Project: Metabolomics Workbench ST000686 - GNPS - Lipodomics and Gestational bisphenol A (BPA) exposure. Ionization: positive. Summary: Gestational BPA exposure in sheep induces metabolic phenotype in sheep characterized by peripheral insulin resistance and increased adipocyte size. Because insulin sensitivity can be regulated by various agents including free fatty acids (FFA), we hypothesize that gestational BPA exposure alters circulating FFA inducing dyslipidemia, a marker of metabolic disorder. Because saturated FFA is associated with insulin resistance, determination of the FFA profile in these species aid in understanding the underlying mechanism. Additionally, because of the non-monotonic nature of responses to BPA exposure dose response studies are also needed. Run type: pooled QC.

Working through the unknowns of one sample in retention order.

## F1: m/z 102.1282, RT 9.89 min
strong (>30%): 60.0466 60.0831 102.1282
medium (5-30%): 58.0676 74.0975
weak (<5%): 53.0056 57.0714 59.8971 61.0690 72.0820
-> Ion formula probably C6H16N+. Much of the strong signal is not assigned to this ion.

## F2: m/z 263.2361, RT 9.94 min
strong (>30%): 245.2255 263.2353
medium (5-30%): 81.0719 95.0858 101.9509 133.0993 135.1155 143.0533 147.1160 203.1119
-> Ion formula probably C18H31O+. This scan alone may not settle the call.

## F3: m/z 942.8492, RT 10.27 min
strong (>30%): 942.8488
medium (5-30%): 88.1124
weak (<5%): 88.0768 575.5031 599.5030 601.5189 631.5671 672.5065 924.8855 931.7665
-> Ion formula probably C60H112NO6+. This scan alone may not settle the call.
Annotated peaks: 942.8488 C60H112NO6+ (precursor); 631.5671 C41H75O4+; 601.5189 C39H69O4+; 575.5031 C37H67O4+

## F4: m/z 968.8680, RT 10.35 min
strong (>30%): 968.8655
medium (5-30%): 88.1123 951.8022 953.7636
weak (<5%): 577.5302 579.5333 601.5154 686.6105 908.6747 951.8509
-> Ion formula probably C62H114NO6+.
Annotated peaks: 968.8655 C62H114NO6+ (precursor); 686.6105 C44H80NO4+; 601.5154 C39H69O4+; 579.5333 C37H71O4+; 577.5302 C41H69O+

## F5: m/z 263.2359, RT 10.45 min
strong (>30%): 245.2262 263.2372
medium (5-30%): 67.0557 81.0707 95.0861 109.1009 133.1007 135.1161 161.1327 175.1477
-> Composition C18H31O+; not identified further. Class: Fatty Acyls.
Annotated peaks: 263.2372 C18H31O+ (precursor); 245.2262 C18H29+ (H2O lost); 175.1477 C13H19+ (C5H12O lost); 161.1327 C12H17+ (C6H14O lost); 135.1161 C10H15+ (C8H16O lost); 133.1007 C10H13+ (C8H18O lost); 109.1009 C8H13+ (C10H18O lost); 95.0861 C7H11+ (C11H20O lost); 81.0707 C6H9+ (C12H22O lost)

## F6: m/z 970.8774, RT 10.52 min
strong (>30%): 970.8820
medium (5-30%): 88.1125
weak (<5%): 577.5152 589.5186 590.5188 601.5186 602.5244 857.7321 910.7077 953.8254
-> Ion formula probably C62H116NO6+.
Annotated peaks: 970.8820 C62H116NO6+ (precursor); 602.5244 C39H70O4+•; 601.5186 C39H69O4+; 589.5186 C38H69O4+; 577.5152 C37H69O4+

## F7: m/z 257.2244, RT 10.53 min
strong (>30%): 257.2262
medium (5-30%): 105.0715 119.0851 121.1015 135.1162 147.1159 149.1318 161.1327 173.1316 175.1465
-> Fragments with one fitting formula: 173.1316 C13H17+, 149.1318 C11H17+, 147.1159 C11H15+, 135.1162 C10H15+, 121.1015 C9H13+, 119.0851 C9H11+.

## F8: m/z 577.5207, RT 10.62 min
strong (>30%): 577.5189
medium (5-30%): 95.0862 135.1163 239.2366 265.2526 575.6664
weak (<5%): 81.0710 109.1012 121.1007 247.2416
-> Ion formula probably C37H69O4+.
Annotated peaks: 577.5189 C37H69O4+ (precursor); 265.2526 C18H33O+; 247.2416 C18H31+; 239.2366 C16H31O+; 135.1163 C10H15+; 121.1007 C9H13+; 109.1012 C8H13+; 95.0862 C7H11+
